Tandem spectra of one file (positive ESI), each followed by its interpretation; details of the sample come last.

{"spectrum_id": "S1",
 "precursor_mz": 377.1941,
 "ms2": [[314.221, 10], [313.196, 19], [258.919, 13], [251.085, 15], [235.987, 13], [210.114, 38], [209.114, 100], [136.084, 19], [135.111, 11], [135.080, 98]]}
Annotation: Ion formula C21H29O6+; adduct and structure open. This scan alone may not settle the call. Some main peaks are unassigned, so the spectrum may be mixed. Observed at 4.0 min.

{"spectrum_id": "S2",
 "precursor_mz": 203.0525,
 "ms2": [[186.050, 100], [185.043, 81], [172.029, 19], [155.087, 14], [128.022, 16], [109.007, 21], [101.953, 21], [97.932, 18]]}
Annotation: Fragment formulas: 185.043 C12H9S+, 155.087 C12H11+. Tentatively Diphenylsulfoxide, [O-][S+](c1ccccc1)c1ccccc1 (C12H10OS, [M+H]+). Class: Benzene and substituted derivatives. Observed at 4.2 min.
Chance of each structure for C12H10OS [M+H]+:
  Diphenylsulfoxide, [O-][S+](c1ccccc1)c1ccccc1: 0.64
  something else: 0.36

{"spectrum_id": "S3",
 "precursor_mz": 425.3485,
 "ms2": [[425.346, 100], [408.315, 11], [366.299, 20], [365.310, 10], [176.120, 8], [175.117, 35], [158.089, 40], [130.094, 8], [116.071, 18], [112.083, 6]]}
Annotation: Peaks explained: 366.299 C22H40NO3+, 116.071 C5H10NO2+. C23H45N4O3+; most likely C23H44N4O3 as [M+H]+. No structure assigned. Observed at 5.8 min.

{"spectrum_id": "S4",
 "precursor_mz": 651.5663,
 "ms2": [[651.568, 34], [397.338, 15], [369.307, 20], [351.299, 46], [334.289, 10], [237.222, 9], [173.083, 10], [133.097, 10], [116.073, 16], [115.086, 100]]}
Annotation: Assigned ions: 351.299 C21H39N2O2+, 237.222 C16H29O+, 133.097 C5H13N2O2+, 115.086 C5H11N2O+. Tentative composition C39H75N2O5+. Observed at 6.2 min.
Chance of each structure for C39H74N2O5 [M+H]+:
  CCCCCCCCC=CCCCCCCCC(=O)OC(CCCCCCCC)CCCCCCC(=O)NC(CCCN)C(=O)O: 0.20
  CCCCCCCCC=CCCCC(CCCCCCCC(=O)NC(CCCN)C(=O)O)OC(=O)CCCCCCCCCCC: 0.05
  CCCCCCC=CCCCCCCCC(=O)OC(CCCCCCCCC)CCCCCCCC(=O)NC(CCCN)C(=O)O: 0.04
  something else: 0.71

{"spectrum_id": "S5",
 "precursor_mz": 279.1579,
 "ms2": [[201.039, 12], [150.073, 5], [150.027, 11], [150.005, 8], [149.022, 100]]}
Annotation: Ion formula C16H23O4+; adduct and structure open. This scan alone may not settle the call. Some main peaks are unassigned, so the spectrum may be mixed. Observed at 6.4 min.

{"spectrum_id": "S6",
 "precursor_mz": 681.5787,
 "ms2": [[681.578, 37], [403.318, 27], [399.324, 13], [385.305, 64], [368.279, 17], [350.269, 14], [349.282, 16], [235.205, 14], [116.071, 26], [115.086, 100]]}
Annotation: C40H77N2O6+; most likely C40H76N2O6 as [M+H]+. No structure assigned. This scan alone may not settle the call. Observed at 6.7 min.
Chance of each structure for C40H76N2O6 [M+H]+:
  CCCCCCCCCCCCCC(CC(=O)NC(CCCN)C(=O)O)OC(=O)C(O)CCCCCCCCC1CC1CCCCCC: 0.21
  CCCCCCCCCCCCCC(CC(=O)NC(CCCN)C(=O)O)OC(=O)CC(O)CCCCCCCC1CC1CCCCCC: 0.11
  something else: 0.68

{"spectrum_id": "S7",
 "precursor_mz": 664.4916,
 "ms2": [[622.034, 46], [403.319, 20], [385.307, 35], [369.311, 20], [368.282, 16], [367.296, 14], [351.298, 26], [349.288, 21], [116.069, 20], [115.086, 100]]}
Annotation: Small ions: 116.069 C5H10NO2+, 115.086 C5H11N2O+. Observed at 6.8 min.

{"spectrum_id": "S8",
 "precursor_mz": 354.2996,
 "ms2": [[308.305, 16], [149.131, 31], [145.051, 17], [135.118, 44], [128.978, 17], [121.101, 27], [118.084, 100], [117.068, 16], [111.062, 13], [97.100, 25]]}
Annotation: Fragment formulas: 149.131 C11H17+, 135.118 C10H15+, 121.101 C9H13+, 97.100 C7H13+. C21H40NO3+; most likely C21H39NO3 as [M+H]+. No structure assigned. Some main peaks are unassigned, so the spectrum may be mixed. Observed at 7.0 min.

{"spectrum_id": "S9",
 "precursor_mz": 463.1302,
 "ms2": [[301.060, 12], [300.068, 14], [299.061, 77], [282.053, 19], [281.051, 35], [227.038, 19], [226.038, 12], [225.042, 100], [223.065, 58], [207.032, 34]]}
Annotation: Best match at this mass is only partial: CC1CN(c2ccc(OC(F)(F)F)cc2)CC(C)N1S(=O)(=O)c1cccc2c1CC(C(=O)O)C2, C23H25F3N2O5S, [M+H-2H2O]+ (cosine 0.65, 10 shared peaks). Observed at 7.2 min.

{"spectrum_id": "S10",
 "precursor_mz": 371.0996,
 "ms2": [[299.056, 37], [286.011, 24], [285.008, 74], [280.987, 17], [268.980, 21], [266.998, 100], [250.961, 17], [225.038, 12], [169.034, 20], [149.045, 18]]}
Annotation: Reads as siloxane background ion. This scan alone may not settle the call. Observed at 7.7 min.

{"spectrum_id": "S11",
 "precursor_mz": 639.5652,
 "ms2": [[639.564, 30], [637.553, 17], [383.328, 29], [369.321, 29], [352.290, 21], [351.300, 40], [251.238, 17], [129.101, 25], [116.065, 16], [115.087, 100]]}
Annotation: Fragments: 351.300 C21H39N2O2+, 115.087 C5H11N2O+. Tentative composition C38H75N2O5+. Observed at 7.9 min.
Chance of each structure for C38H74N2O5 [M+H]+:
  CCCCCCCCCCCCCCCC(=O)OC(CCCCCCCCCCCCCC)CC(=O)NC(CCCN)C(=O)O: 0.11
  something else: 0.89

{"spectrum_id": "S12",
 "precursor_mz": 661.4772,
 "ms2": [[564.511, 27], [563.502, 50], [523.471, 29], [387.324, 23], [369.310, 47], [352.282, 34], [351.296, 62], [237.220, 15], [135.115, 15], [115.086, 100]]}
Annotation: Losses from the precursor: H3PO4 to 563.502. Small ions: 115.086 C5H11N2O+. Observed at 8.1 min.

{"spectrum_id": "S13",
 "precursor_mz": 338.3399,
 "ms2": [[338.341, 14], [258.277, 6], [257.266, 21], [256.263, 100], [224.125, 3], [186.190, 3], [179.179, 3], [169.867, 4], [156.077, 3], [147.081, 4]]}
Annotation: Fragments: 258.277 C16H36NO+, 256.263 C16H34NO+. Likely N-cyclohexylhexadecanamide, CCCCCCCCCCCCCCCC(=O)NC1CCCCC1 or a close isomer (C22H43NO, [M+H]+). Class: Fatty Acyls. Observed at 8.3 min.
Chance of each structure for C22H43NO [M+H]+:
  N-cyclohexylhexadecanamide, CCCCCCCCCCCCCCCC(=O)NC1CCCCC1: 0.73
  something else: 0.27

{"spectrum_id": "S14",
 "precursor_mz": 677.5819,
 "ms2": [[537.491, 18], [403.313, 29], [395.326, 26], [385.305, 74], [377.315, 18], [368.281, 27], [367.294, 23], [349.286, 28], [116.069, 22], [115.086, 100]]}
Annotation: Candidate ion formulas, none certain: C41H77N2O5+, score 0.19. Small ions: 115.086 C5H11N2O+. Observed at 8.4 min.

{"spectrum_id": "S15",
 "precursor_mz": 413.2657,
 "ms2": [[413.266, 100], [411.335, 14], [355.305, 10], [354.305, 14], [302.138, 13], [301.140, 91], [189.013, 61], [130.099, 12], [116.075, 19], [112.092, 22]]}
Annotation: [M+Na]+ of C24H38O4; a weak lead is Diisooctyl phthalate, CC(C)CCCCCOC(=O)c1ccccc1C(=O)OCCCCCC(C)C or something close to it. Observed at 8.5 min.

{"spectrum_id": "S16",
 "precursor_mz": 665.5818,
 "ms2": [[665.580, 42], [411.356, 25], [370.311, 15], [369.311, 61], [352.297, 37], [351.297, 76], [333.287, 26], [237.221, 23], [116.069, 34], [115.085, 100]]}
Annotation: C40H77N2O5+; most likely C40H76N2O5 as [M+H]+. No structure assigned. Class: Carboxylic acids and derivatives. Observed at 8.5 min.
Chance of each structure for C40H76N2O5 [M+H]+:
  CCCCCCCCCCCCCC(CC(=O)NC(CCCN)C(=O)O)OC(=O)CCCCCCCCCC1CC1CCCCCC: 0.13
  CCCCCCCCCC=CCCCCCCCC(=O)OC(CCCCCCCC)CCCCCCC(=O)NC(CCCN)C(=O)O: 0.11
  CCCCCCC=CCCCCCCCC(=O)OC(CCCCCCCCCC)CCCCCCCC(=O)NC(CCCN)C(=O)O: 0.03
  something else: 0.73

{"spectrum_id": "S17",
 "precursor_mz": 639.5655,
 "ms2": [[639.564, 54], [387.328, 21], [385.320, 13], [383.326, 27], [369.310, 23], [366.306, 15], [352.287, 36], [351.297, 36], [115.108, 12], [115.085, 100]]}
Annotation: Main product ions: 383.326 C22H43N2O3+, 369.310 C21H41N2O3+, 352.287 C21H38NO3+, 115.085 C5H11N2O+. Tentative composition C38H75N2O5+. Class: Carboxylic acids and derivatives. Observed at 8.6 min.
Chance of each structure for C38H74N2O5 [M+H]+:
  CCCCCCCCCCCCCCCCC(=O)OC(CCCCCCCC)CCCCCCC(=O)NC(CCCN)C(=O)O: 0.20
  CCCCCCCCCCCCCCCC(=O)OC(CCCCCCCCCCCCCC)CC(=O)NC(CCCN)C(=O)O: 0.12
  something else: 0.68

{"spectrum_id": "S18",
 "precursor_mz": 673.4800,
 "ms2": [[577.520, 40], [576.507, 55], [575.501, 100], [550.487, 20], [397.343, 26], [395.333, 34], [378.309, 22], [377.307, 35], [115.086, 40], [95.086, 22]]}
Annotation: Fragment formulas: 577.520 C37H69O4+, 575.501 C37H67O4+, 377.307 C24H41O3+, 95.086 C7H11+. C37H70O8P+; most likely C37H69O8P as [M+H]+. No structure assigned. Class: Glycerophospholipids. Observed at 8.6 min.

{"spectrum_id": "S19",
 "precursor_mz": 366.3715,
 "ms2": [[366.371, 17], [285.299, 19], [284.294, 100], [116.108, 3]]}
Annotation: Likely N-cyclohexyloctadecanamide, CCCCCCCCCCCCCCCCCC(=O)NC1CCCCC1 or a close isomer (C24H47NO, [M+H]+). Class: Fatty Acyls. Observed at 8.8 min.
Chance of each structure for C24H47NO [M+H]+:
  N-cyclohexyloctadecanamide, CCCCCCCCCCCCCCCCCC(=O)NC1CCCCC1: 0.78
  something else: 0.22

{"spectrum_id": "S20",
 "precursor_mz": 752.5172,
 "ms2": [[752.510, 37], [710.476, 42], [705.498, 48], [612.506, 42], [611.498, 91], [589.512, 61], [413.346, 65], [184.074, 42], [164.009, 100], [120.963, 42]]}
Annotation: Main product ions: 710.476 C37H70NNaO8P+, 164.009 C2H8NNaO4P+. Tentative composition C40H76NNaO8P+. Observed at 8.9 min.

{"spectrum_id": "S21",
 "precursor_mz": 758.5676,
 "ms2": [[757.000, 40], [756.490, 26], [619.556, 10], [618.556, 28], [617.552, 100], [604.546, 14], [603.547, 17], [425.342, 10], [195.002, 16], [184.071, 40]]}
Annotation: Ion formula C42H81NO8P+; adduct and structure open. Observed at 8.9 min.

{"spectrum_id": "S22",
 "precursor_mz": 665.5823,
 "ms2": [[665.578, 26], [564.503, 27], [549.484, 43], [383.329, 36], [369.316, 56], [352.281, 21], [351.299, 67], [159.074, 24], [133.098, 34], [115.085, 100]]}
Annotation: Tentative composition C40H77N2O5+. Observed at 9.0 min.
Chance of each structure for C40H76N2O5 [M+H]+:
  CCCCCCCCCCCCCC(CC(=O)NC(CCCN)C(=O)O)OC(=O)CCCCCCCCCC1CC1CCCCCC: 0.17
  CCCCCCCCCC=CCCCCCCCC(=O)OC(CCCCCCCC)CCCCCCC(=O)NC(CCCN)C(=O)O: 0.10
  CCCCCCCCC=CCCCCCCCC(=O)OC(CCCCCCCC)CCCCCCCC(=O)NC(CCCN)C(=O)O: 0.04
  something else: 0.69

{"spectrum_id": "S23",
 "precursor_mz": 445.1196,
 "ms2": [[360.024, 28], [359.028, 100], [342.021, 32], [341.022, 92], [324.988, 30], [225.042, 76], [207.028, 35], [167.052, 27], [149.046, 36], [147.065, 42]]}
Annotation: Reads as siloxane background ion. Observed at 9.1 min.

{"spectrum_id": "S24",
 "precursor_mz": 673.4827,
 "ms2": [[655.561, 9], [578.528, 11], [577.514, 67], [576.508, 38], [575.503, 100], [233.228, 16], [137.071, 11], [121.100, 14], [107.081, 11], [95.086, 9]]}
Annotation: Fragments: 577.514 C37H69O4+, 575.503 C37H67O4+, 233.228 C17H29+, 95.086 C7H11+. C37H70O8P+; most likely C37H69O8P as [M+H]+. No structure assigned. Class: Glycerophospholipids. Observed at 9.2 min.

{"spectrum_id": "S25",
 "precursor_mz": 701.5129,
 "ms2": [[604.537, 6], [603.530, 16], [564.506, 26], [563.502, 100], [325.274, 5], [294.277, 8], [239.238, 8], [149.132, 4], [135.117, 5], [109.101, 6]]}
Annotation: Small ions: 135.117 C10H15+, 109.101 C8H13+. Observed at 9.2 min.

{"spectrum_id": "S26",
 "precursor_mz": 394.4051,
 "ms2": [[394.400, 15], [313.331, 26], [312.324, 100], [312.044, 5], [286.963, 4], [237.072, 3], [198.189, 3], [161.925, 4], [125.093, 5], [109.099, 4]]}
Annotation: C26H52NO+; most likely C26H51NO as [M+H]+. No structure assigned. This scan alone may not settle the call. Observed at 9.3 min.
Chance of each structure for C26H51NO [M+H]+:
  CCCCCCCCCCCCCCCCCCCC(=O)NC1CCCCC1 (in silico): 0.11
  something else: 0.89

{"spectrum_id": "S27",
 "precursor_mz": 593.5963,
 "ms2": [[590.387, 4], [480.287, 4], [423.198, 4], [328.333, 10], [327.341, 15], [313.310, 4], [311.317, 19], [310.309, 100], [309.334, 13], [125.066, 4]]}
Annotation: Assigned ions: 313.310 C20H41O2+, 310.309 C20H40NO+. Tentative composition C38H77N2O2+. Observed at 9.4 min.
Chance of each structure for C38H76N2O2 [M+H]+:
  CCCCCCCCCCCCCCCCCC(=O)NCCNC(=O)CCCCCCCCCCCCCCCCC: 0.45
  CC(C)CCCCCCCCCCCCCCC(=O)NCCNC(=O)CCCCCCCCCCCCCCC(C)C: 0.06
  something else: 0.49

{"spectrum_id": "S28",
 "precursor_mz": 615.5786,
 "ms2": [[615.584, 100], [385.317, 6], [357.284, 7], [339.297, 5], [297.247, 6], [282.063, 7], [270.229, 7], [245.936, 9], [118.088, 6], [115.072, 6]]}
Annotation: Tentative composition C38H76N2NaO2+. This ion alone may not settle the call. Observed at 9.4 min.

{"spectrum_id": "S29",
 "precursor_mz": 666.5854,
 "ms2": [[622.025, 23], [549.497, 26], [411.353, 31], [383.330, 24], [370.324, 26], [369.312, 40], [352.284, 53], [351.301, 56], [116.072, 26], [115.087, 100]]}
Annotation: Small ions: 115.087 C5H11N2O+. Observed at 9.7 min.

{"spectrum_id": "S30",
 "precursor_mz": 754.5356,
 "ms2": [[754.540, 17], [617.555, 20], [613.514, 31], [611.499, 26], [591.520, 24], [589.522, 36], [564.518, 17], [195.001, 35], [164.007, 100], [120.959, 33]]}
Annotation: Main product ions: 589.522 C38H69O4+, 164.007 C2H8NNaO4P+. Tentative composition C40H78NNaO8P+. Observed at 9.9 min.

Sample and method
Instrument: maXis
Sample metadata: method: reverse phase C18, ESI positive, maXis Q-TOF; run type: blank
Dataset: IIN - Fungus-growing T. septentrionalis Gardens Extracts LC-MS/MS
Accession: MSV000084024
